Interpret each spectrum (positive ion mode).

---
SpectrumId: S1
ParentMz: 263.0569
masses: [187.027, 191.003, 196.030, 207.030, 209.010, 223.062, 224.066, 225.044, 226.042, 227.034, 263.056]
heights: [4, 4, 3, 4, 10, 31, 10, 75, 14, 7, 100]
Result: Likely siloxane background ion. (p = 0.95). Retention time: 4.8 min.

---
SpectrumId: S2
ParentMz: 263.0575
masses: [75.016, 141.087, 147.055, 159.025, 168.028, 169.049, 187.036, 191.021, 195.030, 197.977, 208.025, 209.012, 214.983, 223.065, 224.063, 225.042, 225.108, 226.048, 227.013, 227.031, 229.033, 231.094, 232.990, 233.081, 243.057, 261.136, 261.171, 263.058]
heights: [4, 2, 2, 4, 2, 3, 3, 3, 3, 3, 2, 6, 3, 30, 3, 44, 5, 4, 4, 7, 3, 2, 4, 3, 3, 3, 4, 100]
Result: Likely siloxane background ion. (p = 0.95). Retention time: 4.8 min.

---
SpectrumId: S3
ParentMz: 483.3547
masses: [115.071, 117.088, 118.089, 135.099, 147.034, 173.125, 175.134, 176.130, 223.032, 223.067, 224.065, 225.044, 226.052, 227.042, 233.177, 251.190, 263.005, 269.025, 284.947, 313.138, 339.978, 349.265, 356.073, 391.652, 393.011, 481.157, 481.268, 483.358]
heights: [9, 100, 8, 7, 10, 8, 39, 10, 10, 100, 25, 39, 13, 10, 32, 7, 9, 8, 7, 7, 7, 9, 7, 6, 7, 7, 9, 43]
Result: Ion formula C24H51O9+; adduct and structure open. A better scan would help confirm this. Much of the strong signal is not assigned to this ion. Retention time: 4.8 min.

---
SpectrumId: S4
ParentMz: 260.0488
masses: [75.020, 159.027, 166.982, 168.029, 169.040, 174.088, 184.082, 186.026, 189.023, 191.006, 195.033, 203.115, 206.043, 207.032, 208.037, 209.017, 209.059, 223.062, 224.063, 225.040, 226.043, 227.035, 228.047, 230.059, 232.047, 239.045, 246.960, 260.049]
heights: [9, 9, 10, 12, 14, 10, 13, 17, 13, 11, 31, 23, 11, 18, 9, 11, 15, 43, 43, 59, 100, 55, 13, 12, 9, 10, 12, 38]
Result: Best ion formula, uncertain: C12H10N3O2S+. Much of the strong signal is not assigned to this ion. Retention time: 4.8 min.

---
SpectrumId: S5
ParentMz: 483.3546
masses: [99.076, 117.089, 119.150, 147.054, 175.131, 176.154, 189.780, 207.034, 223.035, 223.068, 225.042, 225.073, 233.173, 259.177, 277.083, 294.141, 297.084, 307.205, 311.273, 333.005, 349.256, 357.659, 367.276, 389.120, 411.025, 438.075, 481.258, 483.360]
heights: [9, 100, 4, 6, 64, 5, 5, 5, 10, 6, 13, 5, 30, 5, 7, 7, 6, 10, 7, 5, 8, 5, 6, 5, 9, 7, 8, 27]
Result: Best ion formula, uncertain: C24H51O9+. Retention time: 4.8 min.

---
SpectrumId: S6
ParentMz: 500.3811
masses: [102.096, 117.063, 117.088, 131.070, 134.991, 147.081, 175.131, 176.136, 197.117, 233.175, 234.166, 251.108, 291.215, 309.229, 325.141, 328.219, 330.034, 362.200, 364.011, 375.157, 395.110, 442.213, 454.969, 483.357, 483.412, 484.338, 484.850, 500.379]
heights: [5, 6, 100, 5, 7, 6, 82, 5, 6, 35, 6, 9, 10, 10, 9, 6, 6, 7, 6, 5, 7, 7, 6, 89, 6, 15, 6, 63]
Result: Ion formula C24H54NO9+; adduct and structure open. A better scan would help confirm this. Retention time: 4.8 min.

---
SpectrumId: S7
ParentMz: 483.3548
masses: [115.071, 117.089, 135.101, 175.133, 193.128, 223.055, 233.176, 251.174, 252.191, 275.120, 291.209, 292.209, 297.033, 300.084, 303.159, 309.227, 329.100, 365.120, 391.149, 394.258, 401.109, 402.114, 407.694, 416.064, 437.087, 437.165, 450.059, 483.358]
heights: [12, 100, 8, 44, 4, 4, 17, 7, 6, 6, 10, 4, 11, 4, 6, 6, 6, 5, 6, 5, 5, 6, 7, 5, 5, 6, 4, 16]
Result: Likely PPG (8), CC(O)COC(C)COC(C)COC(C)COC(C)COC(C)COC(C)COC(C)CO (C24H50O9, [M+H]+). Class: Organooxygen compounds. (p = 0.79). Retention time: 4.8 min.
Fragment ions: 309.227 C15H33O6+ | 175.133 C9H19O3+ | 135.101 C6H15O3+ | 117.089 C6H13O2+
Candidates for C24H50O9 [M+H]+, with the chance of each: 0.79 PPG (8), CC(O)COC(C)COC(C)COC(C)COC(C)COC(C)COC(C)COC(C)CO | 0.21 none of these

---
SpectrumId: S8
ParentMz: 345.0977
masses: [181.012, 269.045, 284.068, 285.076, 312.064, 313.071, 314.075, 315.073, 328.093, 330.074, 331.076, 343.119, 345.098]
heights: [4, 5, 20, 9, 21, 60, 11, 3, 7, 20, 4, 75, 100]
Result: Ion formula C18H17O7+; adduct and structure open. Class: Flavonoids. (p = 1.00). Retention time: 4.9 min.
Fragment ions: 345.098 C18H17O7+ precursor | 313.071 C17H13O6+ (loss of CH4O) | 285.076 C16H13O5+ (loss of C2H4O2) | 269.045 C15H9O5+ (loss of C3H8O2) | 181.012 C8H5O5+

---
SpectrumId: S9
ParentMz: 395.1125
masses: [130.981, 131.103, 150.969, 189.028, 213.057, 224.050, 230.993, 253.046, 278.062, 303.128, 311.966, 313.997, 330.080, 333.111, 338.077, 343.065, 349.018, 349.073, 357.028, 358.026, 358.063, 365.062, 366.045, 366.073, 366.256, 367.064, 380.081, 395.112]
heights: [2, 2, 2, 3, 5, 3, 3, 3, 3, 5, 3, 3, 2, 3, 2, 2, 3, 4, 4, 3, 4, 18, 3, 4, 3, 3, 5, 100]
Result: Best ion formula, uncertain: C20H20NaO7+. A better scan would help confirm this. Retention time: 4.9 min.

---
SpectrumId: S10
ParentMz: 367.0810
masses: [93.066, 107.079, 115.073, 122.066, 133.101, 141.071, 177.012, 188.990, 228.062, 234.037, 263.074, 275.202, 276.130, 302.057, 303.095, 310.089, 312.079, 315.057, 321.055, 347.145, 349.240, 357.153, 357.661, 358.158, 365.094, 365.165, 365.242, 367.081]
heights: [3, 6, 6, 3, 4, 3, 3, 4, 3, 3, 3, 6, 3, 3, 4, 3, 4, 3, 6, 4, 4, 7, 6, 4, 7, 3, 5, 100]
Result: Best ion formula, uncertain: C18H16NaO7+. A better scan would help confirm this. Retention time: 4.9 min.

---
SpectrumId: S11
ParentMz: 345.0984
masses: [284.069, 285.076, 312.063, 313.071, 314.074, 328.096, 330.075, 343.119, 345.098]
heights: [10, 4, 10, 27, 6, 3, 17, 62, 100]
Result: Ion formula C18H17O7+; adduct and structure open. Retention time: 4.9 min.

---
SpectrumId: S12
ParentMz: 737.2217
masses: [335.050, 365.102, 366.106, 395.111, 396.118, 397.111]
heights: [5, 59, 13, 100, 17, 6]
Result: Best ion formula, uncertain: C32H42NaO18+. A better scan would help confirm this. (p = 0.81). Retention time: 4.9 min.

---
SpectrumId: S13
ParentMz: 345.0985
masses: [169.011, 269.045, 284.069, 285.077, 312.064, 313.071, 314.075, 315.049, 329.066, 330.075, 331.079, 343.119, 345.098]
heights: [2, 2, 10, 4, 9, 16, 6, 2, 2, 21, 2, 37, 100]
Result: Ion formula C18H17O7+; adduct and structure open. (p = 1.00). Retention time: 4.9 min.
Fragment ions: 345.098 C18H17O7+ precursor | 329.066 C17H13O7+ (loss of CH4) | 315.049 C16H11O7+ (loss of C2H6) | 313.071 C17H13O6+ (loss of CH4O) | 285.077 C16H13O5+ (loss of C2H4O2) | 269.045 C15H9O5+ (loss of C3H8O2) | 169.011 C7H5O5+

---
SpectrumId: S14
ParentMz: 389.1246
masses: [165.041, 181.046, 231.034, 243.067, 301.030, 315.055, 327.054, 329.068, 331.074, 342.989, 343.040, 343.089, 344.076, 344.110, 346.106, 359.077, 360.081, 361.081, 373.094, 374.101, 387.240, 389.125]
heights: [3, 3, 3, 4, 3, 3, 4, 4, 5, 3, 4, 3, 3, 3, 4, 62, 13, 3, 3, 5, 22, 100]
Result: Best ion formula, uncertain: C20H21O8+. (p = 0.57). Retention time: 4.9 min.
Fragment ions: 389.125 C20H21O8+ precursor | 359.077 C18H15O8+ (loss of C2H6) | 243.067 C14H11O4+

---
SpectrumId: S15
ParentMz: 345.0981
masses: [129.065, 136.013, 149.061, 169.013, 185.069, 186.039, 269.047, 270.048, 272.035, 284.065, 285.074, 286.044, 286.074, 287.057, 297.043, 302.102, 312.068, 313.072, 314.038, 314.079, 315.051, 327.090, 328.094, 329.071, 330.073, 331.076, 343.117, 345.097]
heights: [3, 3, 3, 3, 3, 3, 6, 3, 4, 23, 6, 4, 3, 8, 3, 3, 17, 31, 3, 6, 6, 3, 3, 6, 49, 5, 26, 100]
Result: Tentatively Eupatorin, COc1ccc(-c2cc(=O)c3c(O)c(OC)c(OC)cc3o2)cc1O (C18H16O7, [M+H]+). (p = 0.57). Retention time: 4.9 min.
Fragment ions: 345.097 C18H17O7+ precursor | 315.051 C16H11O7+ (loss of C2H6) | 313.072 C17H13O6+ (loss of CH4O) | 285.074 C16H13O5+ (loss of C2H4O2) | 169.013 C7H5O5+ | 149.061 C9H9O2+
Candidates for C18H16O7 [M+H]+, with the chance of each: 0.57 Eupatorin, COc1ccc(-c2cc(=O)c3c(O)c(OC)c(OC)cc3o2)cc1O | 0.09 Cirsilineol, COc1cc(-c2cc(=O)c3c(O)c(OC)c(OC)cc3o2)ccc1O | 0.34 none of these

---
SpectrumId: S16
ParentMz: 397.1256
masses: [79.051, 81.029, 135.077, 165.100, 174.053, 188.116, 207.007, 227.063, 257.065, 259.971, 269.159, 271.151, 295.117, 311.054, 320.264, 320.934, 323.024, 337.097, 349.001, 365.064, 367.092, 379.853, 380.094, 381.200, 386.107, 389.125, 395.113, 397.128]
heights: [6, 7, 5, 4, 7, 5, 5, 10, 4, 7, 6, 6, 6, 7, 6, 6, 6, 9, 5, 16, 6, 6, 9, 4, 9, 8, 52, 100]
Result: Best ion formula, uncertain: C20H22NaO7+. A better scan would help confirm this. Retention time: 4.9 min.

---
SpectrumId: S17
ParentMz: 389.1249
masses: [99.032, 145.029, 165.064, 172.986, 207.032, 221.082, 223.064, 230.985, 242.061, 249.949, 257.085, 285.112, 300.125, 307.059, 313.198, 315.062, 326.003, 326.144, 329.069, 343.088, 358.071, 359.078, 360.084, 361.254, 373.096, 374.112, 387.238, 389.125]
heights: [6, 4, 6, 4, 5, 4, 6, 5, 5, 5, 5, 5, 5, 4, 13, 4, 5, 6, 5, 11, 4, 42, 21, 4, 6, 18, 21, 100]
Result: Best ion formula, uncertain: C20H21O8+. A better scan would help confirm this. Retention time: 4.9 min.

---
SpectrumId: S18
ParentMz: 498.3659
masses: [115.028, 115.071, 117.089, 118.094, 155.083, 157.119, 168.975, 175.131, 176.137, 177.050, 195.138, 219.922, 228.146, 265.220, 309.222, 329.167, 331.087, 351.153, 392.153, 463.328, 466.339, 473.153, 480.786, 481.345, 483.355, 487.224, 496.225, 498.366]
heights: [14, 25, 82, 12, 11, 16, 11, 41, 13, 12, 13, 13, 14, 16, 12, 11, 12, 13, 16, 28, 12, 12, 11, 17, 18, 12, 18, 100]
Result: Mass differences fit CH4O to 466.339, H2O + NH3 to 463.328. Retention time: 5.0 min.

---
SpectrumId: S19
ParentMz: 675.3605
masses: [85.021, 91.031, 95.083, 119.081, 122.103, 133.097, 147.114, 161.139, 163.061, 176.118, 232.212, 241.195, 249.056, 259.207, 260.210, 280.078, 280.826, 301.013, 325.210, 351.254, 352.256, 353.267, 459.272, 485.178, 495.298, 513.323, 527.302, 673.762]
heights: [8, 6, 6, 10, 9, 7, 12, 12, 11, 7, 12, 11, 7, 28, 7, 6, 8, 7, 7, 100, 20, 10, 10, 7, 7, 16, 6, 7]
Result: Best ion formula, uncertain: C33H55O14+. A better scan would help confirm this. (p = 0.75). Retention time: 5.0 min.
Fragment ions: 495.298 C27H43O8+ | 353.267 C21H37O4+ | 351.254 C21H35O4+ | 259.207 C18H27O+ | 249.056 C16H9O3+ | 241.195 C18H25+

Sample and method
Source: Citrus sinensis
MS platform: maXis 4G
Study design: Leaf tissues from one branch of a Bridal Sachet sweet orange plant were sampled for a 3D leaf metabolite mapping experiment. Healthy and HLB (citrus greening)-infected plants were sampled.
Extract: ethanol (100%)
Material: leaf
Study: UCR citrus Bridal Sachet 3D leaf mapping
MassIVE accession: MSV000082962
